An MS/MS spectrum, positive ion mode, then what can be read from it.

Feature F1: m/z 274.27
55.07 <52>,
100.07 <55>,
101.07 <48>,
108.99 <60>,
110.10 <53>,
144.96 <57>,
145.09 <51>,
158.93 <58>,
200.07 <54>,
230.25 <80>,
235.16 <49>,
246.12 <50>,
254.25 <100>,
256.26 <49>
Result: Best ion formula, uncertain: C16H36NO2+. A better scan would help confirm this. It comes off at 5.2 min.

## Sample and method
Species: Homo sapiens
Acquired on: maXis
Study design: Longitudinal sputum samples from cystic fibrosis patients were analysed by LC-MS/MS to see how pulmonary exacerbations change the sputum metabolome. Samples come from several patients across clinical states (exacerbation, treatment, post-treatment, stable).
Run details: clinical group: cystic fibrosis; extract: ethyl acetate then methanol; material: sputum
Project: Old Sputum Longitudinal
Keywords: CF sputum
MassIVE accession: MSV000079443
